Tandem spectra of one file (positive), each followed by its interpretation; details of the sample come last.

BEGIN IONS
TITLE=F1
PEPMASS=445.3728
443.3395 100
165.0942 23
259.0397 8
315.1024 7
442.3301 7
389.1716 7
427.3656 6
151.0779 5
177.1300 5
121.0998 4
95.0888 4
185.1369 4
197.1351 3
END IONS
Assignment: Best ion formula, uncertain: C29H49O3+. A better scan would help confirm this. Much of the strong signal is not assigned to this ion. RT = 8.4 min

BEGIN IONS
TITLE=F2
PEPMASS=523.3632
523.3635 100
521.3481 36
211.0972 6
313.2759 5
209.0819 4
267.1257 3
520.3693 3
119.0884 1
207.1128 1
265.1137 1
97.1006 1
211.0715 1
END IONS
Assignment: Best ion formula, uncertain: C28H52NaO7+. RT = 8.6 min

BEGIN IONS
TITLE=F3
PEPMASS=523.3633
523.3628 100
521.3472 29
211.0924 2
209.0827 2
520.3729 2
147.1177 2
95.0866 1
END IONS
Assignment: Best ion formula, uncertain: C28H52NaO7+. A better scan would help confirm this. RT = 8.6 min

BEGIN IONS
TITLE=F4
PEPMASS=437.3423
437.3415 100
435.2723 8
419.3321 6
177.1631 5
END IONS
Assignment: Best ion formula, uncertain: C30H45O2+. A better scan would help confirm this. RT = 8.9 min

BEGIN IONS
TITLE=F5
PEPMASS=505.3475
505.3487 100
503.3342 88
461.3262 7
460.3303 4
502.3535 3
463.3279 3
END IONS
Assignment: Ranked ion formulas (unconfirmed): C25H49N2O8+, score 0.10. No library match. RT = 8.9 min

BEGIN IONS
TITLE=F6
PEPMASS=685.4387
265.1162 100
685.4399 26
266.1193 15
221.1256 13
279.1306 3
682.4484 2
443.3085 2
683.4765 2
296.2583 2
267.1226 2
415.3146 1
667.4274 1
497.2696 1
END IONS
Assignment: Ranked ion formulas (unconfirmed): C34H61N4O10+, score 0.15. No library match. RT = 8.9 min

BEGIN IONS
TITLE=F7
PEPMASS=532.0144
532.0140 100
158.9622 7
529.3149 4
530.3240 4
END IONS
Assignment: Reads as inorganic or metal-containing ion. A better scan would help confirm this. RT = 9.6 min

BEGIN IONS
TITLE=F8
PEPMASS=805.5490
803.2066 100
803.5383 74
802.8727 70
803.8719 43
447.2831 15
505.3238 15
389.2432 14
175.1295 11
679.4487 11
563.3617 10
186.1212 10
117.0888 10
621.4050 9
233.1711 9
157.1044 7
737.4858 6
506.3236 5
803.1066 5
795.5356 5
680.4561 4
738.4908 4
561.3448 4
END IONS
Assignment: Best ion formula, uncertain: C45H78N2O8P+. Another ion of the same compound would help confirm this. Much of the strong signal is not assigned to this ion. RT = 9.7 min

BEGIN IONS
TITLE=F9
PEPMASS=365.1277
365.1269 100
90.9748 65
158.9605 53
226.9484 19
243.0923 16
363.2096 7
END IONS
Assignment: Ranked ion formulas (unconfirmed): C15H27O6P2+, score 0.12. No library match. RT = 10.0 min

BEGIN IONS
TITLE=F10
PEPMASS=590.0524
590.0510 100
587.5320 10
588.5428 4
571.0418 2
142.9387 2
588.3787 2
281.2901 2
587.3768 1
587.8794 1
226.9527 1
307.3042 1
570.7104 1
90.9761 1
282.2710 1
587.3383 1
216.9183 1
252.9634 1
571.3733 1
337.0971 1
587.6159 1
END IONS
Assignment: Reads as inorganic or metal-containing ion. A better scan would help confirm this. RT = 10.2 min

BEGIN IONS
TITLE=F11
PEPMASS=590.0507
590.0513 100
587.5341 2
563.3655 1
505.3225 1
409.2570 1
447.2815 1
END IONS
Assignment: Reads as inorganic or metal-containing ion. A better scan would help confirm this. RT = 10.2 min

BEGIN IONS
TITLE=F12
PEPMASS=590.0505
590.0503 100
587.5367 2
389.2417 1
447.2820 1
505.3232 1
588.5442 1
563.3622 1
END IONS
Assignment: Reads as inorganic or metal-containing ion. A better scan would help confirm this. RT = 10.2 min

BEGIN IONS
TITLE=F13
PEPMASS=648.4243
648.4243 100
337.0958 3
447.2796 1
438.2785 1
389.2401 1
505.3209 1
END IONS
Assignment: Ranked ion formulas (unconfirmed): C33H63NO9P+, score 0.16. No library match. RT = 10.9 min

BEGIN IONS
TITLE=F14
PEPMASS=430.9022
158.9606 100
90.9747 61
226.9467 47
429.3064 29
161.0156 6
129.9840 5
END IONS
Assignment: Reads as inorganic or metal-containing ion. RT = 11.0 min

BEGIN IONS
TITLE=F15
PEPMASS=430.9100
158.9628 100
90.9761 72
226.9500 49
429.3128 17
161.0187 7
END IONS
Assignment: Reads as inorganic or metal-containing ion. RT = 11.5 min

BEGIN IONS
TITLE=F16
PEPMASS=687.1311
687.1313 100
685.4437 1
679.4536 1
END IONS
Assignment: Reads as inorganic or metal-containing ion. A better scan would help confirm this. RT = 11.6 min

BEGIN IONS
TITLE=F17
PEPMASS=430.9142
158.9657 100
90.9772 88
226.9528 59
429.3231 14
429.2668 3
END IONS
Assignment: Reads as inorganic or metal-containing ion. RT = 12.1 min

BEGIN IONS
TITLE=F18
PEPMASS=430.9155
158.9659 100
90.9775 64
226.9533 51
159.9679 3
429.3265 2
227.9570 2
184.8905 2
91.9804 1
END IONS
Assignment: Reads as inorganic or metal-containing ion. RT = 12.2 min

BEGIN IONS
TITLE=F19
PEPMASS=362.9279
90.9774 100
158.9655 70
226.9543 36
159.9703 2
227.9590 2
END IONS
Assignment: Reads as inorganic or metal-containing ion. RT = 12.2 min

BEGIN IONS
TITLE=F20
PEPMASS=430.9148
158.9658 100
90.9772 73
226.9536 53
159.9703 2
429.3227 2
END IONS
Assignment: Reads as inorganic or metal-containing ion. RT = 12.2 min

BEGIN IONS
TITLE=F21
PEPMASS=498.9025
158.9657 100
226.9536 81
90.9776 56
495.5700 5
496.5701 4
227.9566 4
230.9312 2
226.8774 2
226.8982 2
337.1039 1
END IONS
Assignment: Likely salt cluster ion: C7H3O10F6Na6+. RT = 12.2 min

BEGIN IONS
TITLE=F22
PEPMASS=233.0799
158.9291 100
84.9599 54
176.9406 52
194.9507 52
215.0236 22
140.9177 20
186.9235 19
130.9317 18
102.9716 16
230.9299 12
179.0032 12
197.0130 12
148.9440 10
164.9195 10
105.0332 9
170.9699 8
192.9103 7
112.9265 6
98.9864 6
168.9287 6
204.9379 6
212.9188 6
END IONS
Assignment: Reads as inorganic or metal-containing ion. RT = 12.3 min

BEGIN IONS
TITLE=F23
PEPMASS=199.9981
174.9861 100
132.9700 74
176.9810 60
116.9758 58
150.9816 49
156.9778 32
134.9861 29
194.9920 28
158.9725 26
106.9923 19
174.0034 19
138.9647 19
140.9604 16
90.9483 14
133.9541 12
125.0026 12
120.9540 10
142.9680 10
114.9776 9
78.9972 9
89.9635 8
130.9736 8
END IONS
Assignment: Reads as inorganic or metal-containing ion. RT = 12.5 min

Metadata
Sample origin: Homo sapiens
MS platform: impact
Study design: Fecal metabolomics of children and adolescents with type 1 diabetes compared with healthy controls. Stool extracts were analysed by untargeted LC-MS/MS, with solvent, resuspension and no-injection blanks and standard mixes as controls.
Material: feces
Extract: methanol-water (1:1)
Clinical group: type 1 diabetes
Method: C18 reverse phase, positive ESI, Bruker Maxis Impact
Project: SEED Grants - - Fecal
Tags: GNPS, SEED Grants, Metabolomics, Fecal
